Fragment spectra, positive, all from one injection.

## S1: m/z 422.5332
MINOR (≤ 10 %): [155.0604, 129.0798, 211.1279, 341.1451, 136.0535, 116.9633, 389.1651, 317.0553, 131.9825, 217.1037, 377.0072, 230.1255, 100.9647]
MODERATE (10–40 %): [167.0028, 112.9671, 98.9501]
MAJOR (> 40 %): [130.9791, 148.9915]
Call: Reads as inorganic or metal-containing ion. RT = 1.1 min

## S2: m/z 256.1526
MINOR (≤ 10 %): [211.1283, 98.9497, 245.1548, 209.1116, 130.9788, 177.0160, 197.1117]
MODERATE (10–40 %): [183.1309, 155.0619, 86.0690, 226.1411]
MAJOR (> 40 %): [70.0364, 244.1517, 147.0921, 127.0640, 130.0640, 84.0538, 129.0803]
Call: Losses from the precursor: CH2O to 226.1411. By mass alone: 147.0921 C9H11N2+. RT = 1.0 min

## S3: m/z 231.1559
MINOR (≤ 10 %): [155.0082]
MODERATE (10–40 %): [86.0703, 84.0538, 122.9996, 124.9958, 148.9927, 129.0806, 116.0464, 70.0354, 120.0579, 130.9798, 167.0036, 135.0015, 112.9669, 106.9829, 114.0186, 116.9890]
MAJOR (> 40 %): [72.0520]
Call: Unassigned. RT = 1.1 min

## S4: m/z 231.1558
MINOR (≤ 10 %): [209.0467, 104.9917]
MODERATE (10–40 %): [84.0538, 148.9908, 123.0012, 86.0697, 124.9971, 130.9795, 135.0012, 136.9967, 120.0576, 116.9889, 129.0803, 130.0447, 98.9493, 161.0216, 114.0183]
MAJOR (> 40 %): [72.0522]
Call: Not annotated. RT = 1.1 min

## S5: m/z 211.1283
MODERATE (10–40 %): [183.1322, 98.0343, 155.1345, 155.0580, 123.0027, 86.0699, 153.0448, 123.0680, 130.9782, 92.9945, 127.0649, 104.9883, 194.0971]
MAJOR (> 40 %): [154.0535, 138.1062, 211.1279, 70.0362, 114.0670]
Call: Losses from the precursor: CO to 183.1322. RT = 1.0 min

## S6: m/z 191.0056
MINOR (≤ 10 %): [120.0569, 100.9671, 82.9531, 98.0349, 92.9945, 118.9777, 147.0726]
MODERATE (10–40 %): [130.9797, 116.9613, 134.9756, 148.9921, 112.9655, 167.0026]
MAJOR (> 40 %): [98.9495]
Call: Reads as inorganic or metal-containing ion. RT = 1.2 min

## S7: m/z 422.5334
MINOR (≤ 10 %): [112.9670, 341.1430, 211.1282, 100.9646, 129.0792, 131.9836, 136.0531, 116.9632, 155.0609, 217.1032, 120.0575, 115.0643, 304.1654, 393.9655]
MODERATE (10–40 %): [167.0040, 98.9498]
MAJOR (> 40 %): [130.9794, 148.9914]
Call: Reads as inorganic or metal-containing ion. RT = 1.1 min

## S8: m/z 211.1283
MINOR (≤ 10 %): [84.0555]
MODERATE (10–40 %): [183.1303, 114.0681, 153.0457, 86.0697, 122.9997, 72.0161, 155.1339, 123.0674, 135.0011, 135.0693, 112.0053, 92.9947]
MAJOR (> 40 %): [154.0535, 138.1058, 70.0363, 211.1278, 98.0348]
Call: By mass alone: 98.0348 C3H4N3O+, 84.0555 C3H6N3+. RT = 1.1 min

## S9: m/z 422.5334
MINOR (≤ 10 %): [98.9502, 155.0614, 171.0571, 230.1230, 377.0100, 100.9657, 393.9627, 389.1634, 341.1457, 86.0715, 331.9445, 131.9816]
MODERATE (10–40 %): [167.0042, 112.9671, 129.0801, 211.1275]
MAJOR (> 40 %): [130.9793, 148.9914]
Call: Reads as inorganic or metal-containing ion. RT = 1.1 min

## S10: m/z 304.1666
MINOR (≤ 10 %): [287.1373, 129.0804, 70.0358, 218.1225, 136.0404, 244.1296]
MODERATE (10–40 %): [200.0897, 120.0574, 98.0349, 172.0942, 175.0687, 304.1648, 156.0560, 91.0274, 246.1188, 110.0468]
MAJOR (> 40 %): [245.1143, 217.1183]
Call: Probably not a sample metabolite as such: magnesium adduct ion, MgC14H29O3Cl+. RT = 1.1 min

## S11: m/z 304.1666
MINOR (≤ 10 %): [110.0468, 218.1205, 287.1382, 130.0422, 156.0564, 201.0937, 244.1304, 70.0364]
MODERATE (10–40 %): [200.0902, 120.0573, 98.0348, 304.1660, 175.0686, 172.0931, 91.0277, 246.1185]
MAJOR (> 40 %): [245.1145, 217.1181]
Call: Probably not a sample metabolite as such: magnesium adduct ion, MgC14H29O3Cl+. RT = 1.0 min

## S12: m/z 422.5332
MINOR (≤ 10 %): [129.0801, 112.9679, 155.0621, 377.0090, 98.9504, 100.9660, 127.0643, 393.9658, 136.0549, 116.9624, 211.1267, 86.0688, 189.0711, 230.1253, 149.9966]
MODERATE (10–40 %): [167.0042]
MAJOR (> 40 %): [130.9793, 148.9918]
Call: Reads as inorganic or metal-containing ion. RT = 1.1 min

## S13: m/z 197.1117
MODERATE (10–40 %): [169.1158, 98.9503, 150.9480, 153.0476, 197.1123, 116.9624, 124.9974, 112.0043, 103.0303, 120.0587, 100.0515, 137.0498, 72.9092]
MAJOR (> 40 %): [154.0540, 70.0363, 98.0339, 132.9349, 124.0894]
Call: Losses from the precursor: CO to 169.1158. RT = 1.2 min

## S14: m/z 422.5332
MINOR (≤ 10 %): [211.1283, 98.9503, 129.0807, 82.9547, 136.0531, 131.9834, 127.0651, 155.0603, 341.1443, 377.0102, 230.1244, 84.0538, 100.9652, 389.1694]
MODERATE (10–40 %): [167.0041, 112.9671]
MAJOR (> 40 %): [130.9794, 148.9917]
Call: Reads as inorganic or metal-containing ion. RT = 1.0 min

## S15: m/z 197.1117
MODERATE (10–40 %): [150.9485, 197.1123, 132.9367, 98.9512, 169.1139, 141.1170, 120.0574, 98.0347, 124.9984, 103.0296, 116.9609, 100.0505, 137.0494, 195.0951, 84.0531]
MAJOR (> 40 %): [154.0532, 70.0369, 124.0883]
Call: By mass alone: 100.0505 C3H6N3O+. RT = 1.1 min

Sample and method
Source given for the study: Skin microbe isolates
Acquired on: impact HD
Preparation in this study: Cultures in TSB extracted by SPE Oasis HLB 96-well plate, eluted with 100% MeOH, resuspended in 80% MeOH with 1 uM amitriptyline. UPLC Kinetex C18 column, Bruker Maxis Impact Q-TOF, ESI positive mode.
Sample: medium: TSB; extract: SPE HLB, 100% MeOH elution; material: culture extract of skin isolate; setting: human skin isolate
Title: Human Skin Microbiome Isolates
Keywords: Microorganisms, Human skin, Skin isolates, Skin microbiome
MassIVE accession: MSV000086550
